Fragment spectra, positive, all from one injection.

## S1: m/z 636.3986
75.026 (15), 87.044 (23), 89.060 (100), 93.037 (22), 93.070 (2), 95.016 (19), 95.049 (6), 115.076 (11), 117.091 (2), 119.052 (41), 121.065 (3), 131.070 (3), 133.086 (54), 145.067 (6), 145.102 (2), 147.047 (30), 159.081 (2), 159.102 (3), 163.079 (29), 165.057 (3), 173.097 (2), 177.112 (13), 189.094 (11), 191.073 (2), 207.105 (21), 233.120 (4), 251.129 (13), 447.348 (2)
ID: Tentative composition C31H58NO12+. The call may need more than this one scan. (p = 0.63). Eluted at 6.3 min.
Assigned peaks: 87.044 C4H7O2+; 89.060 C4H9O2+; 95.049 C6H7O+; 115.076 C6H11O2+; 177.112 C8H17O4+; 207.105 C15H13N+•

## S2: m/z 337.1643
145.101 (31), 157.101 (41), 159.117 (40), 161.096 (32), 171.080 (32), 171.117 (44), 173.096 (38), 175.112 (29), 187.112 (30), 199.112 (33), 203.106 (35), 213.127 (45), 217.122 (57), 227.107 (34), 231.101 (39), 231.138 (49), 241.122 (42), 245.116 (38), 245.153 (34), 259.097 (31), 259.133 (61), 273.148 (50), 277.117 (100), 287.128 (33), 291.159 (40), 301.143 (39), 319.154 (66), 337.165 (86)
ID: C18H25O6+; most likely C18H24O6 as [M+H]+. No structure assigned. (p = 0.92). Eluted at 6.1 min.
Assigned peaks: 159.117 C12H15+; 161.096 C11H13O+; 171.080 C12H11O+; 171.117 C13H15+; 173.096 C12H13O+; 175.112 C12H15O+; 187.112 C13H15O+; 199.112 C14H15O+; 203.106 C13H15O2+; 213.127 C15H17O+; 217.122 C14H17O2+; 227.107 C15H15O2+; 231.101 C14H15O3+; 231.138 C15H19O2+; 241.122 C16H17O2+; 245.153 C16H21O2+; 259.097 C15H15O4+; 259.133 C16H19O3+; 273.148 C17H21O3+; 287.128 C17H19O4+; 291.159 C17H23O4+; 301.143 C18H21O4+; 319.154 C18H23O5+; 337.165 C18H25O6+ (precursor)

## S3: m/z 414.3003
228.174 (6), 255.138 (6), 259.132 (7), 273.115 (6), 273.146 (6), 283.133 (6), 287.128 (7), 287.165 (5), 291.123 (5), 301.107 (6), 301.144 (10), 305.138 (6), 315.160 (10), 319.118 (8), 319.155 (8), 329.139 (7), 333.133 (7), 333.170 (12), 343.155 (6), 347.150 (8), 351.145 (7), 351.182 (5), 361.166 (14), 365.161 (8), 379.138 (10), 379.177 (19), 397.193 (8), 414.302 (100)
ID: No confident formula. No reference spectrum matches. Eluted at 6.2 min.

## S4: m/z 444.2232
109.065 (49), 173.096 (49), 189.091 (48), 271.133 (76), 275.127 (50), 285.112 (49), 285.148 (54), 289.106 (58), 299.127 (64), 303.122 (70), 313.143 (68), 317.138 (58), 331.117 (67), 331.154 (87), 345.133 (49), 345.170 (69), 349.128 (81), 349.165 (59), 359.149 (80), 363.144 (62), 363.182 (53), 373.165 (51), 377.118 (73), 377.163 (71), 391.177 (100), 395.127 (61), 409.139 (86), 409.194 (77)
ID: C21H34NO9+; most likely C21H30O9 as [M+NH4]+. No structure assigned. (p = 0.83). Eluted at 6.3 min.
Assigned peaks: 109.065 C7H9O+; 173.096 C12H13O+; 189.091 C12H13O2+; 285.148 C18H21O3+; 299.127 C18H19O4+; 313.143 C19H21O4+; 317.138 C18H21O5+; 331.117 C18H19O6+; 331.154 C19H23O5+; 345.133 C19H21O6+; 345.170 C20H25O5+; 349.128 C18H21O7+; 349.165 C19H25O6+; 359.149 C20H23O6+; 363.144 C19H23O7+; 373.165 C21H25O6+; 391.177 C21H27O7+

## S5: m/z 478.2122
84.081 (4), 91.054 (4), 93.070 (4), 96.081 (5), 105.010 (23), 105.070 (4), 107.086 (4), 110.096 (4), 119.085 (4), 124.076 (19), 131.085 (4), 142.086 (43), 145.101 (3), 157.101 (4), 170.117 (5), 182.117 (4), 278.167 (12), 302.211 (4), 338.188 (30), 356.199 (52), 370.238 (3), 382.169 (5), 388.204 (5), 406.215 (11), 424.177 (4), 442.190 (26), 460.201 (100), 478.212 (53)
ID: Mass differences fit H2O to 460.201, 2 H2O to 442.190. Small ions: 142.086 C7H12NO2+, 124.076 C7H10NO+. No confident formula. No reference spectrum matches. Eluted at 6.2 min.

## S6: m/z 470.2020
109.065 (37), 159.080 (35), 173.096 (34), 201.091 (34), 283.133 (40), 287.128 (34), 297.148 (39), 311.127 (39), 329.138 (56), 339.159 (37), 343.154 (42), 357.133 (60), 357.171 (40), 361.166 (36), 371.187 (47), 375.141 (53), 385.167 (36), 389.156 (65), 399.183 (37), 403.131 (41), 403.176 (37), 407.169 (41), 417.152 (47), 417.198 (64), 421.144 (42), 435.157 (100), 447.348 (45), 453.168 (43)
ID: Composition C22H32NO10+; not identified further. A better scan would help confirm this. (p = 0.98). Eluted at 6.1 min.
Assigned peaks: 109.065 C7H9O+; 159.080 C11H11O+; 173.096 C12H13O+; 201.091 C13H13O2+; 287.128 C17H19O4+; 297.148 C19H21O3+; 311.127 C19H19O4+; 329.138 C19H21O5+; 339.159 C21H23O4+; 343.154 C20H23O5+; 357.133 C20H21O6+; 357.171 C21H25O5+; 361.166 C20H25O6+; 407.169 C21H27O8+; 417.198 C19H31NO9+•

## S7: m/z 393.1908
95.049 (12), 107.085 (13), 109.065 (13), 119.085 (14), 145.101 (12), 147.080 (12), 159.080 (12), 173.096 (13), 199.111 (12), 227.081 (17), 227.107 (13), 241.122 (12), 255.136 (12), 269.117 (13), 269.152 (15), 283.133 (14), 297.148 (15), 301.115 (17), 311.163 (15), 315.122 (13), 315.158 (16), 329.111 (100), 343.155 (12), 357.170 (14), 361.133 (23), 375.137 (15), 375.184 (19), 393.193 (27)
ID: C21H29O7+; most likely C21H28O7 as [M+H]+. No structure assigned. (p = 0.87). Eluted at 6.3 min.
Assigned peaks: 95.049 C6H7O+; 107.085 C8H11+; 109.065 C7H9O+; 119.085 C9H11+; 147.080 C10H11O+; 159.080 C11H11O+; 173.096 C12H13O+; 199.111 C14H15O+; 227.107 C15H15O2+; 241.122 C16H17O2+; 283.133 C18H19O3+; 297.148 C19H21O3+; 311.163 C20H23O3+; 315.122 C18H19O5+; 315.158 C19H23O4+; 343.155 C20H23O5+; 357.170 C21H25O5+; 393.193 C21H29O7+ (precursor)

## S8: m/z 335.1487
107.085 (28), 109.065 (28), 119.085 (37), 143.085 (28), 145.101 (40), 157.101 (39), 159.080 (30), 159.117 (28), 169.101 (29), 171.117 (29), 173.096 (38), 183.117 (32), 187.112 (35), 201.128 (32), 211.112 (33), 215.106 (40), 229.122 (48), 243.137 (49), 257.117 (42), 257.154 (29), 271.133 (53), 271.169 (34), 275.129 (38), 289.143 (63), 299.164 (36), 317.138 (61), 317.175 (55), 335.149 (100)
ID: C18H23O6+; most likely C18H22O6 as [M+H]+. No structure assigned. (p = 0.73). Eluted at 6.2 min.
Assigned peaks: 107.085 C8H11+; 109.065 C7H9O+; 119.085 C9H11+; 143.085 C11H11+; 159.080 C11H11O+; 159.117 C12H15+; 169.101 C13H13+; 171.117 C13H15+; 173.096 C12H13O+; 183.117 C14H15+; 187.112 C13H15O+; 201.128 C14H17O+; 211.112 C15H15O+; 215.106 C14H15O2+; 229.122 C15H17O2+; 257.117 C16H17O3+; 257.154 C17H21O2+; 271.133 C17H19O3+; 275.129 C16H19O4+; 289.143 C17H21O4+; 317.138 C18H21O5+; 335.149 C18H23O6+ (precursor)

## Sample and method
Source given for the study: environmental samples
Instrument: Q Exactive
Study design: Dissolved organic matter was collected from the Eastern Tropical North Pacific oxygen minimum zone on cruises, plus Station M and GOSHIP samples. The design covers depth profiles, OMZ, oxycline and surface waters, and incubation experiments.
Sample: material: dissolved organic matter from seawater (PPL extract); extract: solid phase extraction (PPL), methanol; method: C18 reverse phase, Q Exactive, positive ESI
Study: Lab ETNP 2017 and 2018
